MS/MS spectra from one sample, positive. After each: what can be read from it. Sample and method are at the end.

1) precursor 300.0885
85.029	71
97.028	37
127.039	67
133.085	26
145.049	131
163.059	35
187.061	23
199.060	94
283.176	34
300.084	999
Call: By mass alone: 85.029 C4H5O2+. Retention time: 26 s.

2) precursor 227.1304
85.066	141	C5H9O+
131.086	261	C10H11+ loss of C2H8O4
145.101	184	C11H13+ loss of CH6O4
149.095	460	C10H13O+ loss of C2H6O3
163.110	202	C11H15O+ loss of CH2O2 + H2O
165.091	121	C10H13O2+ loss of C2H6O2
167.108	262	C10H15O2+ loss of C2H4O2
191.107	609	C12H15O2+ loss of 2 H2O
209.117	999	C12H17O3+ loss of H2O
227.127	573	C12H19O4+ (precursor)
Call: Likely 12-hydroxyjasmonic acid, O=C(O)CC1CCC(=O)C1CC=CCCO or a close isomer (C12H18O4, [M+H]+). Estimated probability 0.70. Retention time: 28 s.
Candidates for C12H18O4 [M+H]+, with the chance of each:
  12-hydroxyjasmonic acid, O=C(O)CC1CCC(=O)C1CC=CCCO, p=46%
  4'-hydroxyjasmonic acid, CC(O)C=CCC1C(=O)CCC1CC(=O)O, p=3%
  something else, p=51%

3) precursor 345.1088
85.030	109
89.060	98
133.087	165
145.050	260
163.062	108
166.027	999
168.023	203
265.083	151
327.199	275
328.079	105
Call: Ranked ion formulas (unconfirmed): C17H17N2O6+ (score 0.83, explains 83%); C14H21N2O6S+ (score 0.13, explains 85%). If right, neutral C17H16N2O6, [M+H]+. Under C17H17N2O6+: assigned ions: 328.079 C17H14NO6+, 145.050 C6H9O4+, 89.060 C4H9O2+, 85.030 C4H5O2+. Retention time: 28 s.

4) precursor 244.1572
85.065	172	C5H9O+
131.083	97
135.114	72
149.096	253	C10H13O+ loss of C2H9NO3
165.092	71	C10H13O2+ loss of C2H9NO2
167.107	248	C10H15O2+ loss of C2H7NO2
191.107	399	C12H15O2+ loss of 2 H2O + NH3
192.110	113
209.119	999	C12H17O3+ loss of H2O + NH3
227.127	920	C12H19O4+ loss of NH3
Call: Tentative composition C12H22NO4+. This ion alone may not settle the call. Estimated probability 0.78. Retention time: 29 s.

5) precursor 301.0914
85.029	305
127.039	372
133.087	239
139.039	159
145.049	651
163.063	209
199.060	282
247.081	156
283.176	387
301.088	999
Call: Mass differences fit C6H10O5 to 139.039. By mass alone: 85.029 C4H5O2+. Retention time: 29 s.

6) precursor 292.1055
85.030	194	C4H5O2+
97.030	86
114.055	678	C5H8NO2+
127.039	125	C6H7O3+
130.051	999	C5H8NO3+
145.050	425	C6H9O4+
180.085	98	C6H14NO5+
276.107	116
276.176	128
292.101	128	C11H18NO8+ (precursor)
Call: Tentative composition C11H18NO8+. This scan alone may not settle the call. Estimated probability 0.68. Retention time: 29 s.

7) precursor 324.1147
85.066	54	C5H9O+
131.087	62
145.088	75
149.096	73	C10H13O+
167.108	62	C10H15O2+
191.107	206
209.117	396
210.120	44
227.128	999	C12H19O4+ loss of H3NO3S
228.132	131
Call: [M+NH4]+ of C12H18O7S; best candidate, uncertain: Sulfo jasmonate, O=C(O)CC1CCC(=O)C1CC=CCCOS(=O)(=O)O. This scan alone may not settle the call. Estimated probability 0.59. Retention time: 30 s.
Candidates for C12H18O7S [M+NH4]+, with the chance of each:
  Sulfo jasmonate, O=C(O)CC1CCC(=O)C1CC=CCCOS(=O)(=O)O, p=59%
  CC(C=CCC1C(=O)CCC1CC(=O)O)OS(=O)(=O)O, p=8%
  something else, p=33%

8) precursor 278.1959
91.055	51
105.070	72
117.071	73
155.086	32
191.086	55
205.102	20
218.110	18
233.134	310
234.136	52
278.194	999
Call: Ranked ion formulas (unconfirmed): C17H28NS+ (score 0.35, explains 58%). Retention time: 32 s.

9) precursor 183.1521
72.082	465	C4H10N+
73.085	25
85.065	40	C5H9O+ loss of C5H10N2
156.139	999	C9H18NO+ loss of HCN
157.142	80
183.149	397	C10H19N2O+ (precursor)
Call: Composition C10H19N2O+; not identified further. Estimated probability 0.91. Retention time: 32 s.
Candidates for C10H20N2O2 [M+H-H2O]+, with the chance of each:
  Valrocemide, CCCC(CCC)C(=O)NCC(N)=O, p=30%
  something else, p=70%

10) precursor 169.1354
72.082	256	C4H10N+ loss of C5H7NO
109.066	30
126.091	65	C7H12NO+ loss of C2H5N
141.055	109
142.123	999	C8H16NO+ loss of HCN
143.128	76
151.075	42
152.112	60
153.102	63	C8H13N2O+ loss of CH4
169.133	441	C9H17N2O+ (precursor)
Call: Ion C9H17N2O+, likely [M+H]+ of C9H16N2O; structure open. This scan alone may not settle the call. Estimated probability 0.74. Retention time: 33 s.

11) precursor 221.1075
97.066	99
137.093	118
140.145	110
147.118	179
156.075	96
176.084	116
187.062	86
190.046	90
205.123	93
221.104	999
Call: By mass alone: 97.066 C6H9O+. Retention time: 33 s.

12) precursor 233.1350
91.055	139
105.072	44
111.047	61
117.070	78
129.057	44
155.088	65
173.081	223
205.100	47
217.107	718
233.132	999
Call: Tentative composition C18H17+. This scan alone may not settle the call. Retention time: 34 s.

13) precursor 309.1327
85.030	332	C4H5O2+
91.039	54	C3H7O3+
97.030	112	C5H5O2+
127.040	149	C6H7O3+
130.050	999	C5H8NO3+
145.049	631	C6H9O4+
163.060	127	C6H11O5+
180.086	72	C6H14NO5+
292.104	231	C11H18NO8+ loss of NH3
309.132	81	C11H21N2O8+ (precursor)
Call: Ion C11H21N2O8+, likely [M+H]+ of C11H20N2O8; structure open. Estimated probability 0.72. Retention time: 37 s.

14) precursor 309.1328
85.030	341	C4H5O2+
97.030	118	C5H5O2+
99.044	48	C5H7O2+
109.029	52	C6H5O2+
127.039	178	C6H7O3+
130.050	999	C5H8NO3+
145.050	633	C6H9O4+
163.061	102	C6H11O5+
180.086	108	C6H14NO5+
292.102	174	C11H18NO8+ loss of NH3
Call: Ion C11H21N2O8+, likely [M+H]+ of C11H20N2O8; structure open. Estimated probability 0.72. Retention time: 39 s.

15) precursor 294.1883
91.055	140	C7H7+
105.071	158	C8H9+
116.071	44
117.070	195	C9H9+
155.085	52	C12H11+
191.087	127	C15H11+
205.101	39
233.133	999	C18H17+ loss of C2H7NO
234.136	220
294.185	468	C20H24NO+ (precursor)
Call: Tentative composition C20H24NO+. Estimated probability 0.80. Retention time: 39 s.

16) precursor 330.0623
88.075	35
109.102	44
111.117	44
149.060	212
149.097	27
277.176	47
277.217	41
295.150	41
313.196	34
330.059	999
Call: By mass alone: 111.117 C8H15+, 109.102 C8H13+, 88.075 C4H10NO+. Retention time: 41 s.

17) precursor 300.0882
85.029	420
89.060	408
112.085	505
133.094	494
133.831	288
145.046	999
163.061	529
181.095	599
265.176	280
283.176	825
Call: By mass alone: 89.060 C4H9O2+, 85.029 C4H5O2+. Commonly read as 89.060 (polyethylene glycol unit), though other structures fit. Retention time: 41 s.

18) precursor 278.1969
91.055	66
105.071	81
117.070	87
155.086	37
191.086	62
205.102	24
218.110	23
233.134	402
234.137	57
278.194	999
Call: Ranked ion formulas (unconfirmed): C17H28NS+ (score 0.31, explains 64%). Retention time: 48 s.

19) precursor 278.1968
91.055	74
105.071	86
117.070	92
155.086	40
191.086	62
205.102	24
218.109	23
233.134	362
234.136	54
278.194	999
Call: Ranked ion formulas (unconfirmed): C17H28NS+ (score 0.33, explains 71%). Retention time: 49 s.

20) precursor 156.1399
72.081	999	C4H10N+ loss of C5H8O
73.086	212
83.049	42	C5H7O+ loss of C4H11N
139.072	51
139.121	48
152.809	65
Call: Tentative composition C9H18NO+. This scan alone may not settle the call. Estimated probability 0.87. Retention time: 49 s.

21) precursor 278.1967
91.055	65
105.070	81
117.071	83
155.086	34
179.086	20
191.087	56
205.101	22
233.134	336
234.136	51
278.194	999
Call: Ranked ion formulas (unconfirmed): C17H28NS+ (score 0.31, explains 63%). Retention time: 49 s.

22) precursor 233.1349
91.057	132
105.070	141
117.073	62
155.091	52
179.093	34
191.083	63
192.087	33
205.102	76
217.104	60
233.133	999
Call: Composition C18H17+; not identified further. This scan alone may not settle the call. Retention time: 50 s.

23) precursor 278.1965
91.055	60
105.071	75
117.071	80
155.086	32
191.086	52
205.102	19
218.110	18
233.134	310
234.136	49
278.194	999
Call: Ranked ion formulas (unconfirmed): C17H28NS+ (score 0.31, explains 65%). Retention time: 50 s.

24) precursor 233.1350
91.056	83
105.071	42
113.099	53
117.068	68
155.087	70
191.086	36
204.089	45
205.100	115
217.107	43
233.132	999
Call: Composition C18H17+; not identified further. This scan alone may not settle the call. Retention time: 51 s.

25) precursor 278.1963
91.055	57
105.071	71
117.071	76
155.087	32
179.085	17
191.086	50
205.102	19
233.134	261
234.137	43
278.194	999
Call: Ranked ion formulas (unconfirmed): C17H28NS+ (score 0.31, explains 65%). Retention time: 51 s.

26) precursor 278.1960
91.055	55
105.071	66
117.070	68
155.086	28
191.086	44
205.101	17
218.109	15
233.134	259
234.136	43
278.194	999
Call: Ranked ion formulas (unconfirmed): C17H28NS+ (score 0.37, explains 58%). Retention time: 51 s.

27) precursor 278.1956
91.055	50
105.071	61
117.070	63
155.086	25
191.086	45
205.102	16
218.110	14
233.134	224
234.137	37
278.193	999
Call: Ranked ion formulas (unconfirmed): C17H28NS+ (score 0.12, explains 58%). Retention time: 52 s.

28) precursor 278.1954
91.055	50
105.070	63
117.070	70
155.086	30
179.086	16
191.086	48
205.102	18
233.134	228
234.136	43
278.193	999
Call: Ranked ion formulas (unconfirmed): C17H28NS+ (score 0.10, explains 69%). Retention time: 52 s.

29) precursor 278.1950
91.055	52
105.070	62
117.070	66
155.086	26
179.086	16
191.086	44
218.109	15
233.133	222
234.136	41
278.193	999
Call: Ranked ion formulas (unconfirmed): C17H28NS+ (score 0.16, explains 60%). Retention time: 52 s.

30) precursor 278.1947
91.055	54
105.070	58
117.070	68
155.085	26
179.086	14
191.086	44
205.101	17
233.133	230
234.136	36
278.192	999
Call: Ranked ion formulas (unconfirmed): C17H28NS+ (score 0.21, explains 58%). Retention time: 53 s.

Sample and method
Source given for the study: eudicotyledons
Instrument: Maxis II q-TOF
Preparation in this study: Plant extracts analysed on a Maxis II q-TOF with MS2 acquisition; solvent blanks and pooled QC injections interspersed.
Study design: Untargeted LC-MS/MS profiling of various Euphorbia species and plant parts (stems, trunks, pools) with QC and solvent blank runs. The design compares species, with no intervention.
Material: stem
Data set: Various plant parts
Accession: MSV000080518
